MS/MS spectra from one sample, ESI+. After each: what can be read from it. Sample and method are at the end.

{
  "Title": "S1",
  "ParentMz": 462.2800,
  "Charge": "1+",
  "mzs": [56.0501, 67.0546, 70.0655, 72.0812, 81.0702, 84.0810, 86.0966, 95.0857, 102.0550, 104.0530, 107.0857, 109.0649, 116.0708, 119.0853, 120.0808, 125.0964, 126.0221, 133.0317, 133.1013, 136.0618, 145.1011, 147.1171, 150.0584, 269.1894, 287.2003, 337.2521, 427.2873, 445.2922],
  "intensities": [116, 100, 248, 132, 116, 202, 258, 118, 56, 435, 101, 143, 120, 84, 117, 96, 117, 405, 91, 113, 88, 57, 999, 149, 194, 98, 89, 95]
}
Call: Low-mass fragments fit 120.0808 C8H10N+, 116.0708 C5H10NO2+, 95.0857 C7H11+, 86.0966 C5H12N+, 84.0810 C5H10N+, 72.0812 C4H10N+, 70.0655 C4H8N+, 56.0501 C3H6N+. Retention 174 s.

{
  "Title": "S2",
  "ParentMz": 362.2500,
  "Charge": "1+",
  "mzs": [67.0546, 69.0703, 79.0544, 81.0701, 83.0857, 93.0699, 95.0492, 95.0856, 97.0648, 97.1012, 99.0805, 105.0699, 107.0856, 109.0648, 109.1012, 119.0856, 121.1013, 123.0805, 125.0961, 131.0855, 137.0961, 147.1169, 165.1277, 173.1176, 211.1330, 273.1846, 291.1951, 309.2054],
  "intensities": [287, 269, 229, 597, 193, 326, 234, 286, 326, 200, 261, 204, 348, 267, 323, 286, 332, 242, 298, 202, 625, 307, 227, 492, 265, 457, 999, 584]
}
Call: Low-mass fragments fit 147.1169 C11H15+, 119.0856 C9H11+, 109.1012 C8H13+, 107.0856 C8H11+, 95.0856 C7H11+, 93.0699 C7H9+, 81.0701 C6H9+, 67.0546 C5H7+. Retention 174 s.

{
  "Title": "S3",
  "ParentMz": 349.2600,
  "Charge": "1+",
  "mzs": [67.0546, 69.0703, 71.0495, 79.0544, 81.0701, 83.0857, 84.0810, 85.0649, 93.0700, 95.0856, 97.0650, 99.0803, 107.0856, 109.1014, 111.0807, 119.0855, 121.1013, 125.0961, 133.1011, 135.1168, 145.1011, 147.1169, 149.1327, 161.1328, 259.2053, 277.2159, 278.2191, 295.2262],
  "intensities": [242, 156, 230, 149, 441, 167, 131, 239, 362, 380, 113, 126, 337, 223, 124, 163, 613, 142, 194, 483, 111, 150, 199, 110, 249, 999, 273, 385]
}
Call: Low-mass fragments fit 149.1327 C11H17+, 135.1168 C10H15+, 109.1014 C8H13+, 107.0856 C8H11+, 95.0856 C7H11+, 93.0700 C7H9+, 81.0701 C6H9+, 67.0546 C5H7+. Retention 174 s.

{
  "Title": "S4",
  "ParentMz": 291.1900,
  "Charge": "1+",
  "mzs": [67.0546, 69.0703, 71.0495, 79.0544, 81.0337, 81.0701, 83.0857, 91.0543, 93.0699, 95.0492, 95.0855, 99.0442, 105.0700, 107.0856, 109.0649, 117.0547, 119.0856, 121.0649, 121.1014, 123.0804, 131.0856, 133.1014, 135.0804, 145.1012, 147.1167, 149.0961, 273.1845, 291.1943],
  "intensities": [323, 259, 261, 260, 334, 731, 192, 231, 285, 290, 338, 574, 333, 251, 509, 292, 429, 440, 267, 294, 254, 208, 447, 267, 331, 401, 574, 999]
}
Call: Low-mass fragments fit 147.1167 C11H15+, 119.0856 C9H11+, 117.0547 C5H9O3+, 105.0700 C8H9+, 95.0855 C7H11+, 93.0699 C7H9+, 81.0701 C6H9+, 67.0546 C5H7+. Retention 175 s.

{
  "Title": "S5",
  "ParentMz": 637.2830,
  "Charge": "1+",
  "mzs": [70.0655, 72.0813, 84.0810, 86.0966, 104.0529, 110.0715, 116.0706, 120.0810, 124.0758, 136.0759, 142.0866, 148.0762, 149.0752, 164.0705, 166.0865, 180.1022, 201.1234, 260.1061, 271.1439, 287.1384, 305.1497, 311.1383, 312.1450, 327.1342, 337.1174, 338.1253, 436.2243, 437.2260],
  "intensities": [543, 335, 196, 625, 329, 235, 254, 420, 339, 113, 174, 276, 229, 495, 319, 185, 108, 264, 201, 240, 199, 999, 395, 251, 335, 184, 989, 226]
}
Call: Tentative composition C33H41N4O9+. A better scan would help confirm this. Retention 175 s.

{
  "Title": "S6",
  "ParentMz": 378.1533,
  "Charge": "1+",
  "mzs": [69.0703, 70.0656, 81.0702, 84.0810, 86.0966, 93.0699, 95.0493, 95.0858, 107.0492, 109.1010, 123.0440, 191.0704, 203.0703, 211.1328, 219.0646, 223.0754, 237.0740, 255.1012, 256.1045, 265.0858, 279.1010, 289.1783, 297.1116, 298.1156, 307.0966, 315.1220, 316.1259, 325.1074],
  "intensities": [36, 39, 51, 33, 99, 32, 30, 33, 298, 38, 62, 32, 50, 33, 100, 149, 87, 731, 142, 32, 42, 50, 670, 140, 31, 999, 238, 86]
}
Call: Likely formula C19H20O7 ([M+NH4]+, ion C19H24NO7+). A better scan would help confirm this. Retention 176 s.

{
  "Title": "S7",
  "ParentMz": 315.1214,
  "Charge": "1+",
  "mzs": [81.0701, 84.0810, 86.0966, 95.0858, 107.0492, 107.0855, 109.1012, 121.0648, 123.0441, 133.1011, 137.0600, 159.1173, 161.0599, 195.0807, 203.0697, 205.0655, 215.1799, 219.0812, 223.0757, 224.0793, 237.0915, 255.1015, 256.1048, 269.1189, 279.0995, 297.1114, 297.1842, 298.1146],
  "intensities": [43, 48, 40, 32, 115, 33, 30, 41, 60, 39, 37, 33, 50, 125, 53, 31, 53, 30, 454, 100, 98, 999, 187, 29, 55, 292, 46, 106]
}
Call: Tentative composition C18H19O5+. A better scan would help confirm this. Retention 176 s.

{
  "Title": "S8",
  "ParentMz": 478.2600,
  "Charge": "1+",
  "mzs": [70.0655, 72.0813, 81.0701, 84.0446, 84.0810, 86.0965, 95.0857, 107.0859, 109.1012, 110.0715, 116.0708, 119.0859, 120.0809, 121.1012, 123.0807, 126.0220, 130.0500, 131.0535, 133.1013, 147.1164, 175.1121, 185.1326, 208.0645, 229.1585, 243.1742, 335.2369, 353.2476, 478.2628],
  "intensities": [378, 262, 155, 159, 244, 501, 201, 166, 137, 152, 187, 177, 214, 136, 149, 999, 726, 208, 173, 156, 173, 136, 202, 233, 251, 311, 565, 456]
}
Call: Tentative composition C26H40NO5S+. May be an in-source fragment. Retention 176 s.

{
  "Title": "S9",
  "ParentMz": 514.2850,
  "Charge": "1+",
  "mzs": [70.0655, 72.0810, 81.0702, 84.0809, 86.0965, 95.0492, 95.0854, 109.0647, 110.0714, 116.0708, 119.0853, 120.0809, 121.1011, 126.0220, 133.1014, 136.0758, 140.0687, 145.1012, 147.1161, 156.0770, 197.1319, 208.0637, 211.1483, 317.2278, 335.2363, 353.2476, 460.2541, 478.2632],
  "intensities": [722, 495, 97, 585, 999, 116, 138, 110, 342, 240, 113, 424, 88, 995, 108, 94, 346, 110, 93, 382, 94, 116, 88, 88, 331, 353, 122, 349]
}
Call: Tentative composition C26H44NO7S+. A better scan would help confirm this. Retention 176 s.

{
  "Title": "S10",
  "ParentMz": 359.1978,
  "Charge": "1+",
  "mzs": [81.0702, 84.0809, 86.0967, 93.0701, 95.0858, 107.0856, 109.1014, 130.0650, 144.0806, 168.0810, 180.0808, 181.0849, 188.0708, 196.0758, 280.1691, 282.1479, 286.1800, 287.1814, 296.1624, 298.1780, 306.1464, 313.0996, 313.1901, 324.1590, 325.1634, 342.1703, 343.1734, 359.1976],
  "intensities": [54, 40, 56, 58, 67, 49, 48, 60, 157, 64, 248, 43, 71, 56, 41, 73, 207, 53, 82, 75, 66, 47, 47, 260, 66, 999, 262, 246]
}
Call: Fragment formulas: 342.1703 C20H24NO4+, 324.1590 C20H22NO3+, 286.1800 C18H24NO2+, 180.0808 C13H10N+. Likely formula C20H26N2O4 ([M+H]+, ion C20H27N2O4+). Retention 177 s.
Ranked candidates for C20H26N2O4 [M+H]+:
O=C(O)CCCCCCCC1NC(C(=O)O)Cc2c1[nH]c1ccccc21 (in silico), p=0.17
not listed, p=0.83

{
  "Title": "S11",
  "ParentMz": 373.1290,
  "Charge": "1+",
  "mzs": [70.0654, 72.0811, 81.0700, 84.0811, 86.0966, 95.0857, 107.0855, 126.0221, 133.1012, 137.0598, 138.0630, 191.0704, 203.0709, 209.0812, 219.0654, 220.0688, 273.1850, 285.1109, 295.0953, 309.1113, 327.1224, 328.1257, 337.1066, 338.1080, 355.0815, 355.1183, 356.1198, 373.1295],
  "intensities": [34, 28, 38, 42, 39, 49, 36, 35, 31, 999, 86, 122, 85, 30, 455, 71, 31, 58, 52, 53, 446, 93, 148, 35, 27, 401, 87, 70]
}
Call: Likely formula C20H20O7 ([M+H]+, ion C20H21O7+). Retention 178 s.

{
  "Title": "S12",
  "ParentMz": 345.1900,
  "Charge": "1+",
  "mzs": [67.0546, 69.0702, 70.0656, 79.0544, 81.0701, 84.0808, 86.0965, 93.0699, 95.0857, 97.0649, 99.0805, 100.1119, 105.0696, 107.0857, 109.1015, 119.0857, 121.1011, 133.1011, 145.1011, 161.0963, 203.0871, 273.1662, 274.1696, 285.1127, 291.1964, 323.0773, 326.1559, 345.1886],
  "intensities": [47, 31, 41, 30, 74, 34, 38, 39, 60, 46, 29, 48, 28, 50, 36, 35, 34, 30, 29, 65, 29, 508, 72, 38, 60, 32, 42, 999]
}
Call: Low-mass fragments fit 107.0857 C8H11+, 100.1119 C6H14N+, 95.0857 C7H11+, 93.0699 C7H9+, 86.0965 C5H12N+, 81.0701 C6H9+, 70.0656 C4H8N+, 67.0546 C5H7+. Retention 178 s.

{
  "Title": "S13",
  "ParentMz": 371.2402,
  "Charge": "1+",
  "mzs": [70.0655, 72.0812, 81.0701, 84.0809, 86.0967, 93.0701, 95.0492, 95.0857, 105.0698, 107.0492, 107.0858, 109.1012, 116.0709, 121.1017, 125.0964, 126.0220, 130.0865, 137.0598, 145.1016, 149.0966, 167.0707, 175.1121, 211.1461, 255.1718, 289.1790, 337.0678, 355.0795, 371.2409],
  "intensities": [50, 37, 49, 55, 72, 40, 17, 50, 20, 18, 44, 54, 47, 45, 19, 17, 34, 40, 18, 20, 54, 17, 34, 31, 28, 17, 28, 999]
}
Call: Low-mass fragments fit 116.0709 C5H10NO2+, 109.1012 C8H13+, 107.0858 C8H11+, 95.0857 C7H11+, 86.0967 C5H12N+, 84.0809 C5H10N+, 81.0701 C6H9+, 70.0655 C4H8N+. Retention 179 s.

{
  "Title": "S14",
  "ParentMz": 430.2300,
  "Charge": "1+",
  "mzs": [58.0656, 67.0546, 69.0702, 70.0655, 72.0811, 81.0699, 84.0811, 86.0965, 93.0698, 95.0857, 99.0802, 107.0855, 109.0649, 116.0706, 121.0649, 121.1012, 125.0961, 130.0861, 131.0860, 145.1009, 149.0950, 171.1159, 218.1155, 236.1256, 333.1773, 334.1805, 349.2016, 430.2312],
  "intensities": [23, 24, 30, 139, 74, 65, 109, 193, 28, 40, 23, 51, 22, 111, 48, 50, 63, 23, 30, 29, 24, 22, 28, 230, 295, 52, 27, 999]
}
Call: Tentative composition C18H32N5O7+. The call may need more than this one scan. Retention 179 s.

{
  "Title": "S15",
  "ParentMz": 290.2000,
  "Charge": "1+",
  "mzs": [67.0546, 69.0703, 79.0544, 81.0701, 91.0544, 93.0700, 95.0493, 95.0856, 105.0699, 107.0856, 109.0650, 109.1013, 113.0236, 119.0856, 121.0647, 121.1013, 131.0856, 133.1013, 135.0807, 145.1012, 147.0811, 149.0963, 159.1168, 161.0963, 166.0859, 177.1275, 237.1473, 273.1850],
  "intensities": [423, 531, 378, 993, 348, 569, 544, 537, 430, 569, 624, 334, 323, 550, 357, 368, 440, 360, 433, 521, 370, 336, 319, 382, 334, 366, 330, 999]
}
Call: Low-mass fragments fit 109.1013 C8H13+, 95.0856 C7H11+, 81.0701 C6H9+, 79.0544 C6H7+, 69.0703 C5H9+, 67.0546 C5H7+. Retention 180 s.

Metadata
Sample origin: Mus musculus
MS platform: Q Exactive
Preparation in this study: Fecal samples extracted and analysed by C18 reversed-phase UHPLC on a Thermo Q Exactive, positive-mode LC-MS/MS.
Medium: regular chow diet
Latitude and longitude as deposited: 42.06 N, 87.67 W
Strain: C57BL/6N
Time: day 4 of sleep disruption
Method: C18 RP UHPLC, Q Exactive, positive mode
Material: feces
Treatment: control (no sleep disruption)
Title: ONR MouseStudy
Accession: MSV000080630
